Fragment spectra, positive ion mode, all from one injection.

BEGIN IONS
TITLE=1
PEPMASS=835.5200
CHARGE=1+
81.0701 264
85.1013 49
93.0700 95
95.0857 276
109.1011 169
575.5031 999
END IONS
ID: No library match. Formula: undetermined. Small ions: 109.1011 C8H13+, 95.0857 C7H11+, 93.0700 C7H9+, 81.0701 C6H9+. Eluted at 319 s.

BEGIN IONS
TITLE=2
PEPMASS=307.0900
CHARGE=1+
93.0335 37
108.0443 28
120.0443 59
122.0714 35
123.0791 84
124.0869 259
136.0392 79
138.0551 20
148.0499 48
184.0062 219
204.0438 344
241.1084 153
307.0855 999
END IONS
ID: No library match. Formula: undetermined. Small ions: 138.0551 C7H8NO2+, 124.0869 C6H10N3+, 122.0714 C6H8N3+, 108.0443 C6H6NO+, 93.0335 C6H5O+. Eluted at 118 s.

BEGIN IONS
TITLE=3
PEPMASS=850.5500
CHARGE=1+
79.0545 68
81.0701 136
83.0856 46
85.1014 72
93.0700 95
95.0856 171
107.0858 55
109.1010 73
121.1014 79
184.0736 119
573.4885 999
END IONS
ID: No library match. Formula: undetermined. Small ions: 121.1014 C9H13+, 109.1010 C8H13+, 107.0858 C8H11+, 95.0856 C7H11+, 93.0700 C7H9+, 85.1014 C6H13+, 81.0701 C6H9+, 79.0545 C6H7+. Eluted at 314 s.

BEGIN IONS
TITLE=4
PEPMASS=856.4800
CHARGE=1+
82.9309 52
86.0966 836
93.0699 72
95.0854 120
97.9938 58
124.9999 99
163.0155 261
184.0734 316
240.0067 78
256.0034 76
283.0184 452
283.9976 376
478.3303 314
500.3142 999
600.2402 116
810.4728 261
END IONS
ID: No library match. Formula: undetermined. Losses from the precursor: CH2O2 to 810.4728. Small ions: 95.0854 C7H11+, 93.0699 C7H9+, 86.0966 C5H12N+. Eluted at 317 s.

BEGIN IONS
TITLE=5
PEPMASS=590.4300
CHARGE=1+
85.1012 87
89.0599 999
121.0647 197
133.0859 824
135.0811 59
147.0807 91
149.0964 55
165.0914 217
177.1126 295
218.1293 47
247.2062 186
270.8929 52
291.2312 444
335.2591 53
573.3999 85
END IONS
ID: Tentatively CCCCCCCCCc1ccc(OCCOCCOCCOCCOCCOCCOCCOCCO)cc1 or a related isomer (C31H56O9, [M+NH4]+). Likely class: Phenol ethers. Confidence 0.52. Eluted at 323 s.
Possible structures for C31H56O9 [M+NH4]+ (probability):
- CCCCCCCCCc1ccc(OCCOCCOCCOCCOCCOCCOCCOCCO)cc1, p=30%
- CCCCCCC(C)(C)c1ccc(OCCOCCOCCOCCOCCOCCOCCOCCO)cc1, p=20%
- something else, p=50%

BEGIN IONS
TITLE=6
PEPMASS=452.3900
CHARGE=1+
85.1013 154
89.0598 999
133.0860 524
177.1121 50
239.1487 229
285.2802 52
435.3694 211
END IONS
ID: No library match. Formula: undetermined. Small ions: 133.0860 C6H13O3+, 89.0598 C4H9O2+, 85.1013 C6H13+. Eluted at 342 s.

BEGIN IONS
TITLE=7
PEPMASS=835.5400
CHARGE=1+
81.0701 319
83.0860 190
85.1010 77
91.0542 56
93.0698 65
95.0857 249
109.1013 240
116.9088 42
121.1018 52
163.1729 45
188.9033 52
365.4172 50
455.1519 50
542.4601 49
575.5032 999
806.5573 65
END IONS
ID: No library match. Formula: undetermined. Small ions: 121.1018 C9H13+, 109.1013 C8H13+, 95.0857 C7H11+, 93.0698 C7H9+, 91.0542 C7H7+, 85.1010 C6H13+, 83.0860 C6H11+, 81.0701 C6H9+. Eluted at 465 s.

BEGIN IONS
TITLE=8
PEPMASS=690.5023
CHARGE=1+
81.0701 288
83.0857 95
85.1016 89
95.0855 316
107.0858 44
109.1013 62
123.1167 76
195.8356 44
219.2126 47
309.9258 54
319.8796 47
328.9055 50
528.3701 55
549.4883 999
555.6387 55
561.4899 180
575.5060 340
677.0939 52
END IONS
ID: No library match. Formula: undetermined. Small ions: 123.1167 C9H15+, 109.1013 C8H13+, 95.0855 C7H11+, 85.1016 C6H13+, 83.0857 C6H11+, 81.0701 C6H9+. Eluted at 338 s.

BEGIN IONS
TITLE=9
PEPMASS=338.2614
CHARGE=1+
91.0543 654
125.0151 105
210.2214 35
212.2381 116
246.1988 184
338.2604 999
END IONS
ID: C21H37ClN+; most likely C21H37ClN as [M]+. No structure assigned. Likely class: Benzene and substituted derivatives. Confidence 0.79. Eluted at 314 s.
Possible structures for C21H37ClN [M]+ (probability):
- benzyl-(chloromethyl)-dodecyl-methylazanium, CCCCCCCCCCCC[N+](C)(CCl)Cc1ccccc1, p=30%
- [chloro(phenyl)methyl]-dodecyl-dimethylazanium, CCCCCCCCCCCC[N+](C)(C)C(Cl)c1ccccc1, p=30%
- something else, p=40%

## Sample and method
Source: Cucumis melo
MS platform: Q Exactive
Material: root, middle section
Time: 5 days
Study: bacterized roots
Repository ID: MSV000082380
